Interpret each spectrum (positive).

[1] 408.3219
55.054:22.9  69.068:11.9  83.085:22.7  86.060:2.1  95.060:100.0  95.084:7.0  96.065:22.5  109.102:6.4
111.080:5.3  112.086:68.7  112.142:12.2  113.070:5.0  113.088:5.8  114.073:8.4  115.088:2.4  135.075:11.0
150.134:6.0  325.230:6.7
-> Ion formula probably C23H42N3O3+. (p = 0.76). RT 4.4 min.
Peak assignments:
- 135.075: C4H11N2O3+
- 113.070: C5H9N2O+
- 111.080: C7H11O+
- 109.102: C8H13+
- 95.060: C5H7N2+
- 83.085: C6H11+
- 55.054: C4H7+

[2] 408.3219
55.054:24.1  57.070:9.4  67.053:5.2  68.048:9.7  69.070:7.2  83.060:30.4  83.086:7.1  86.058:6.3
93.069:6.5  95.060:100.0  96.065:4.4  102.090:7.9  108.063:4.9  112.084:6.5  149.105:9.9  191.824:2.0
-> Ion formula probably C23H42N3O3+. A better scan would help confirm this. (p = 0.74). RT 4.4 min.
Peak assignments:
- 95.060: C5H7N2+
- 93.069: C7H9+
- 83.086: C6H11+
- 83.060: C4H7N2+
- 69.070: C5H9+
- 68.048: C4H6N+
- 57.070: C4H9+
- 55.054: C4H7+

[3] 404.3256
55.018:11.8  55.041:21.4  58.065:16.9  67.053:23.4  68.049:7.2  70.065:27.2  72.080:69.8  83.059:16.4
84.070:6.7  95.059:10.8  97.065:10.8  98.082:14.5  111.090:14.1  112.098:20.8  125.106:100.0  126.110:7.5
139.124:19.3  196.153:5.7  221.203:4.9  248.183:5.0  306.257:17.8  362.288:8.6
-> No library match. Candidate ion formulas, none certain: C24H42N3O2+ (score 0.18, explains 60%). Fragments with one fitting formula: 139.124 C8H15N2+, 97.065 C6H9O+, 72.080 C4H10N+, 70.065 C4H8N+, 67.053 C5H7+, 58.065 C3H8N+, 55.018 C3H3O+. Commonly read as 70.065 (proline immonium), though other structures fit. RT 4.4 min.

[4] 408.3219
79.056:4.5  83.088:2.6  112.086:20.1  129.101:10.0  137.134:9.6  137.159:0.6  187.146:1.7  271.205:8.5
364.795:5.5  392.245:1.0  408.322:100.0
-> Ion formula probably C23H42N3O3+. A better scan would help confirm this. RT 4.4 min.

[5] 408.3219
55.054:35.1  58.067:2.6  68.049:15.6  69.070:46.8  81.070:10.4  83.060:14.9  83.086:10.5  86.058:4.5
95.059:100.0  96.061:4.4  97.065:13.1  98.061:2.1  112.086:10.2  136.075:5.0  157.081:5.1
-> Ion formula probably C23H42N3O3+. A better scan would help confirm this. (p = 0.74). RT 4.4 min.
Peak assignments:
- 136.075: C8H10NO+
- 112.086: C5H10N3+
- 83.086: C6H11+
- 83.060: C4H7N2+
- 81.070: C6H9+
- 69.070: C5H9+
- 68.049: C4H6N+
- 55.054: C4H7+

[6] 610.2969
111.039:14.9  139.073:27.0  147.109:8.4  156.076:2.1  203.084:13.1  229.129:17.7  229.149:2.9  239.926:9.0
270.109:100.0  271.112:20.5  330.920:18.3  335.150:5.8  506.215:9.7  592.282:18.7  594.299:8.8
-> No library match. Candidate ion formulas, none certain: C26H54NNaO7PS2+ (score 0.17, explains 95%). RT 4.4 min.

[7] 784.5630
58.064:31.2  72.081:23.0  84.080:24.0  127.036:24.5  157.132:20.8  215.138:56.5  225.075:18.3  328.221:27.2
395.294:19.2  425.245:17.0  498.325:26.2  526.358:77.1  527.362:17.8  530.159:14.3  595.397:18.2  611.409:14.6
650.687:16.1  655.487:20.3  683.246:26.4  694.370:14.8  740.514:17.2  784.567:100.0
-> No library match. No confident formula. Fragments with one fitting formula: 84.080 C5H10N+, 72.081 C4H10N+, 58.064 C3H8N+. Commonly read as 84.080 (lysine or pipecolate immonium), though other structures fit. RT 4.4 min.

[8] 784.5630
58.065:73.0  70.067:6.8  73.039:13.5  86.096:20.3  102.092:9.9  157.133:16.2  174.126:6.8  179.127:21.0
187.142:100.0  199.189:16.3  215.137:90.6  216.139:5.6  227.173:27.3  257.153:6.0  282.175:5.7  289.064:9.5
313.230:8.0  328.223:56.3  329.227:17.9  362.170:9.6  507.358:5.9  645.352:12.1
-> Ion formula probably C38H74N9O8+. (p = 0.53). RT 4.4 min.
Peak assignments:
- 507.358: C21H47N8O6+
- 313.230: C9H29N8O4+
- 257.153: C17H21O2+
- 227.173: C8H19N8+
- 179.127: C8H19O4+
- 157.133: C8H17N2O+
- 86.096: C5H12N+
- 73.039: C2H5N2O+
- 58.065: C3H8N+

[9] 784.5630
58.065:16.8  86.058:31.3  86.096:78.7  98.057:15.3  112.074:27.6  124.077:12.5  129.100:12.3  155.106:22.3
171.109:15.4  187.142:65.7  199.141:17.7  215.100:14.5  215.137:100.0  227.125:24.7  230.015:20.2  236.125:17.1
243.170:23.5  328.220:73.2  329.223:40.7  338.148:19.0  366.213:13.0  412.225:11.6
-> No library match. No confident formula. Fragments with one fitting formula: 86.096 C5H12N+, 58.065 C3H8N+. Commonly read as 86.096 (leucine or isoleucine immonium), though other structures fit. RT 4.5 min.

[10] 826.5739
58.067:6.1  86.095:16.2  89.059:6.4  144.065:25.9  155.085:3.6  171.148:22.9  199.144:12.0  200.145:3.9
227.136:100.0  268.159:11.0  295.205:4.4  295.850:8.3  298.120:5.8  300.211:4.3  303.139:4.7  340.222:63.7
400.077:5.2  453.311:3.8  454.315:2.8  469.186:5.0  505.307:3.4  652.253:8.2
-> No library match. No confident formula. Fragments with one fitting formula: 144.065 C6H10NO3+, 89.059 C4H9O2+. RT 4.5 min.

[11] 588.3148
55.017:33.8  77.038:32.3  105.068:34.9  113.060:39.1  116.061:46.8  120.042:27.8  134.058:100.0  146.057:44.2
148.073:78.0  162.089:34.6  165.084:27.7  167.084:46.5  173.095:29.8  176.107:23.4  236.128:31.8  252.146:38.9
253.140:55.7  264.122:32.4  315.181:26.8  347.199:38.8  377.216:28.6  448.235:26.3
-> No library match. No confident formula. Fragments with one fitting formula: 113.060 C6H9O2+, 77.038 C6H5+. RT 4.5 min.

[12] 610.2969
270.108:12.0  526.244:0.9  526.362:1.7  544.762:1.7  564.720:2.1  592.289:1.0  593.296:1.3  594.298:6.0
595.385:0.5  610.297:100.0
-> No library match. Candidate ion formulas, none certain: C29H44N3O11+ (score 0.12, explains 65%). RT 4.5 min.

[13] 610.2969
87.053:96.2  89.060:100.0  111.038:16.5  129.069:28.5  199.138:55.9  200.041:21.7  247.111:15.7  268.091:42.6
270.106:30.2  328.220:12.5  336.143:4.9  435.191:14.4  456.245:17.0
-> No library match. No confident formula. Fragments with one fitting formula: 129.069 C10H9+, 89.060 C4H9O2+. Commonly read as 89.060 (polyethylene glycol unit), though other structures fit. RT 4.5 min.

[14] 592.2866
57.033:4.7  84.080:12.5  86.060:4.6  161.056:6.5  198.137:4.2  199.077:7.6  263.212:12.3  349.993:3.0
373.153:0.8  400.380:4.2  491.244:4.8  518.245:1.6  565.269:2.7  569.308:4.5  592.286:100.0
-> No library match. No confident formula. Fragments with one fitting formula: 86.060 C4H8NO+, 84.080 C5H10N+, 57.033 C3H5O+. Commonly read as 84.080 (lysine or pipecolate immonium), though other structures fit. RT 4.5 min.

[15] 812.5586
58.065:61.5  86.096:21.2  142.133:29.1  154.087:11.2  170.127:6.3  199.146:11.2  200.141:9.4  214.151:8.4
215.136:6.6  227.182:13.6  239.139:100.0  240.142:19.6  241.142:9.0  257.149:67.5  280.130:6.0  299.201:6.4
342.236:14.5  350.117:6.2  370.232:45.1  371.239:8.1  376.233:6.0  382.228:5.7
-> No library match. No confident formula. Fragments with one fitting formula: 154.087 C8H12NO2+, 142.133 C7H16N3+, 86.096 C5H12N+, 58.065 C3H8N+. Commonly read as 86.096 (leucine or isoleucine immonium), though other structures fit. RT 4.5 min.

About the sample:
The study covers: Tolypocladium inflatum, Tolypocladium geodes, Tolypocladium cylindrosporum, Tolypocladium tundrense
MS platform: 6545 Q-TOF LC/MS
Study design: Prefractions and HPLC fractions from four Tolypocladium fungal species were analysed by LC-MS and molecular networking to find peptaibols and related peptides such as tolypocladamide. The runs include methanol blanks and successive fractionation steps of T. inflatum.
Preparation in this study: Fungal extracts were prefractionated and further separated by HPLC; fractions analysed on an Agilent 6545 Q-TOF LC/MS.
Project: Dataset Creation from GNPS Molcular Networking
